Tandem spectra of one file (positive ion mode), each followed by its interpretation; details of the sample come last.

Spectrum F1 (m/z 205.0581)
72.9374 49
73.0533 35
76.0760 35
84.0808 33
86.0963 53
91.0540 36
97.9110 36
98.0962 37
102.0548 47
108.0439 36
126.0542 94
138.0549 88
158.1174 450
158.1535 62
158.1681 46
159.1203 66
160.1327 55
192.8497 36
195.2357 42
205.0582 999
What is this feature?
Ion formula C8H10N2NaO3+; adduct and structure open. Another ion of the same compound would help confirm this. Observed at 0.5 min.

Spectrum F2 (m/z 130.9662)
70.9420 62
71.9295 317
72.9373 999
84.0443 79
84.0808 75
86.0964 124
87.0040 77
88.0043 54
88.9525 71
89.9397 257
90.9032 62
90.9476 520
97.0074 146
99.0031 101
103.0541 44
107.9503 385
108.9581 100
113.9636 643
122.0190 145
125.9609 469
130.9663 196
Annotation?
Likely inorganic or metal-containing ion. Confidence 0.80. Observed at 0.6 min.

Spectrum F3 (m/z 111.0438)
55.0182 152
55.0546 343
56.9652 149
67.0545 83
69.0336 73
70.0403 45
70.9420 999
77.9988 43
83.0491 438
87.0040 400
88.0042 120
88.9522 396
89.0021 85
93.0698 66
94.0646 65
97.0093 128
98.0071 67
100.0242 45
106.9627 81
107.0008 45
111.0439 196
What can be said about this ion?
Ion formula probably C6H7O2+. This scan alone may not settle the call. Observed at 0.7 min.

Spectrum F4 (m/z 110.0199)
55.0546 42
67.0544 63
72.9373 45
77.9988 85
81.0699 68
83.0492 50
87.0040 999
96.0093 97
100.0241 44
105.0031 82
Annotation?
Likely magnesium adduct ion: MgC2H4N3O+. This scan alone may not settle the call. Confidence 0.89. Observed at 0.7 min.

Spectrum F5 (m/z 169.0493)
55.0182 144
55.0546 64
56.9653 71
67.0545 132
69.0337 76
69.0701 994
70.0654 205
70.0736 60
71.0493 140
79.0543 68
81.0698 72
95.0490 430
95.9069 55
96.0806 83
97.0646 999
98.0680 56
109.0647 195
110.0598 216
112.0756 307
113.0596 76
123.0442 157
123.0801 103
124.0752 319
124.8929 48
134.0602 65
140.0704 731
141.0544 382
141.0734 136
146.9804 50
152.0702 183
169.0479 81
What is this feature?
Precursor loses CO to 141.0544, CH2O2 to 123.0442, C2H2O3 to 95.0490. Small ions: 141.0544 C7H9O3+, 123.0442 C7H7O2+, 113.0596 C6H9O2+, 109.0647 C7H9O+, 97.0646 C6H9O+, 95.0490 C6H7O+, 81.0698 C6H9+, 79.0543 C6H7+, 71.0493 C4H7O+, 69.0701 C5H9+, 69.0337 C4H5O+, 67.0545 C5H7+, 55.0546 C4H7+, 55.0182 C3H3O+. No formula scored well. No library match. Observed at 0.7 min.

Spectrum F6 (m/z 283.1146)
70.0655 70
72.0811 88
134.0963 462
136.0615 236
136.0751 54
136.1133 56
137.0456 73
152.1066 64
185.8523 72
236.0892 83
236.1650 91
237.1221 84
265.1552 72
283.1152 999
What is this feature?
Ranked ion formulas (unconfirmed): C10H15N6O4+ (67% of fragment height). The first would be C10H14N6O4 as [M+H]+. Assuming C10H15N6O4+: fragment formulas: 137.0456 C5H5N4O+, 136.0615 C5H6N5+, 72.0811 C4H10N+, 70.0655 C4H8N+. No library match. Observed at 0.6 min.

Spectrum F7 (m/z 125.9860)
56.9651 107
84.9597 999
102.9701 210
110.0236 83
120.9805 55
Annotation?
Likely calcium adduct ion: CaC3H4NO2+. Confidence 0.65. Observed at 0.6 min.

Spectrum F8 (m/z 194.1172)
58.0655 178 C3H8N+ loss of C8H8O2
84.9596 28
135.0437 542 C8H7O2+ loss of C3H9N
170.9136 82
188.9242 273
194.1171 999 C11H16NO2+ precursor
What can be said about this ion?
Tentatively (4-carboxyphenyl)methyl-trimethylazanium, C[N+](C)(C)Cc1ccc(C(=O)O)cc1 (C11H16NO2, [M]+). Likely class: Benzene and substituted derivatives. Confidence 0.67. Observed at 0.6 min.
Ranked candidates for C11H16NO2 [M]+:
- (4-carboxyphenyl)methyl-trimethylazanium, C[N+](C)(C)Cc1ccc(C(=O)O)cc1: 0.67
- (3-carboxyphenyl)methyl-trimethylazanium, C[N+](C)(C)Cc1cccc(C(=O)O)c1: 0.03
- something else: 0.30

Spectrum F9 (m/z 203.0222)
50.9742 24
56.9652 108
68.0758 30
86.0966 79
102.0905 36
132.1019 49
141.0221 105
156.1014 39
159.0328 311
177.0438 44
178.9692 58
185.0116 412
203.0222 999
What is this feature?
Likely calcium adduct ion: CaC6H11O5+. Confidence 0.80. Observed at 0.7 min.

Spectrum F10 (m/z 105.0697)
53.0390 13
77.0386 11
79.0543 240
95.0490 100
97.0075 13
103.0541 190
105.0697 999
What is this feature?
Ion formula C8H9+; adduct and structure open. Observed at 0.6 min.

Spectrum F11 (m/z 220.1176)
60.0448 232 C2H6NO+ loss of C7H12O4
69.0700 41 C5H9+ loss of C4H9NO5
72.0447 81 C3H6NO+ loss of C6H12O4
85.0646 73 C5H9O+ loss of C4H9NO4
86.0964 192 C5H12N+ loss of C4H6O5
90.0548 999 C3H8NO2+ loss of C6H10O3
98.0234 65 C4H4NO2+ loss of C5H14O3
103.0751 90 C5H11O2+ (piece *C(O)C(C)(C)CO)
116.0341 167 C4H6NO3+ (piece *C(=O)NCCC(=O)O)
124.0755 135 C7H10NO+ loss of C2H8O4
132.1019 197 C6H14NO2+ loss of C3H4O3
142.0862 80 C7H12NO2+ loss of C2H6O3
146.0809 137 C6H12NO3+ (piece *NC(=O)C(O)C(C)(C)CO)
173.1281 115
174.1124 66 C8H16NO3+ loss of CH2O2
184.0966 240 C9H14NO3+ loss of 2 H2O
202.1072 320 C9H16NO4+ loss of H2O
202.1433 392
220.1172 315 C9H18NO5+ precursor
Which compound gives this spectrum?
Likely pantothenic acid, CC(C)(CO)C(O)C(=O)NCCC(=O)O (C9H17NO5, [M+H]+). Confidence 0.83. Observed at 0.5 min.
Ranked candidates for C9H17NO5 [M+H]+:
- pantothenic acid, CC(C)(CO)C(O)C(=O)NCCC(=O)O: 0.83
- something else: 0.17

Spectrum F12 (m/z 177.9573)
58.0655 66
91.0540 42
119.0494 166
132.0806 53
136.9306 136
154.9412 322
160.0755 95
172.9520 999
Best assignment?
Likely inorganic or metal-containing ion. Confidence 0.80. Observed at 0.6 min.

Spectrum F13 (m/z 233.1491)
56.0499 82 C3H6N+ loss of C7H15NO4
58.0655 44 C3H8N+ loss of C7H13NO4
74.0602 999 C3H8NO+ loss of C7H13NO3
86.0964 278 C5H12N+ loss of C5H9NO4
101.0709 56 C4H9N2O+ loss of C6H12O3
132.1017 271 C6H14NO2+ loss of C4H7NO2
186.1123 104 C9H16NO3+ loss of CH5NO
187.1436 231 C9H19N2O2+ loss of CH2O2
215.1389 65 C10H19N2O3+ loss of H2O
233.1498 93 C10H21N2O4+ precursor
What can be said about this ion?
C10H21N2O4+; most likely C10H20N2O4 as [M+H]+. No structure assigned. Likely class: Carboxylic acids and derivatives. Confidence 0.98. Observed at 0.6 min.
Ranked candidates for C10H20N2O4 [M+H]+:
- Threonylleucine, CC(C)CC(NC(=O)C(N)C(C)O)C(=O)O: 0.30
- Thr-Ile, CCC(C)C(NC(=O)C(N)C(C)O)C(=O)O: 0.10
- something else: 0.60

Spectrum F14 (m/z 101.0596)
55.0547 999 C4H7+ loss of CH2O2
59.0495 283 C3H7O+ loss of C2H2O
83.0492 138 C5H7O+ loss of H2O
97.0075 105
101.0596 252 C5H9O2+ precursor
What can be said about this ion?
Tentatively 5-valerolactone, O=C1CCCCO1 (C5H8O2, [M+H]+). Likely class: Lactones. Confidence 0.64. Observed at 0.7 min.
Ranked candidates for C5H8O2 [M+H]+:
- 5-valerolactone, O=C1CCCCO1: 0.64
- Gamma-Valerolactone, CC1CCC(=O)O1: 0.05
- something else: 0.31

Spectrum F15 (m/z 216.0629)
63.0771 60
121.0648 101 C8H9O+ loss of C2H2NNaO2
152.1059 97
157.0257 999 C8H6NaO2+ loss of C2H5NO
216.0637 159 C10H11NNaO3+ precursor
Which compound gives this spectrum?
Ion formula probably C10H11NNaO3+. Another ion of the same compound would help confirm this. Confidence 0.51. Observed at 0.7 min.

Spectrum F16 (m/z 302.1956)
70.0652 53 C4H8N+
84.0809 98 C5H10N+ tetrahydropyridinium (piperidine type)
85.0649 72 C5H9O+
86.0959 51 C5H12N+
116.0699 40 C5H10NO2+ loss of C10H18O3
123.1168 46 C9H15+ loss of C6H13NO5
145.0491 182 C6H9O4+ (piece *CCOC(=O)CCC(=O)O)
150.0522 46
162.0761 240 C6H12NO4+ loss of C9H16O
170.9957 64
189.0068 237
202.1071 859 C9H16NO4+ loss of C6H12O
207.0172 103
239.0818 40
302.1957 999 C15H28NO5+ precursor
What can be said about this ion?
Likely CC1(C)CC(O)CC(C)(C)N1CCOC(=O)CCC(=O)O (C15H27NO5, [M+H]+). Confidence 0.71. Observed at 0.5 min.
Ranked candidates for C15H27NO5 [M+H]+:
- CC1(C)CC(O)CC(C)(C)N1CCOC(=O)CCC(=O)O: 0.71
- something else: 0.29

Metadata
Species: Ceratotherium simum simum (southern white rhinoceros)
MS platform: Q Exactive
Preparation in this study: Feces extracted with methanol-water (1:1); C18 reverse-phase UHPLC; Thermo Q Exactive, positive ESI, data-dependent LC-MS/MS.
Run details: health: healthy; extract: methanol-water (1:1); latitude and longitude as deposited: 32.88 N, 117.23 W; setting: zoo; sex: female; method: C18 reverse phase, positive ESI, Q Exactive; material: feces
Study: SD Zoo - Rhino fecal samples 2019
Keywords: Rhino, fecal
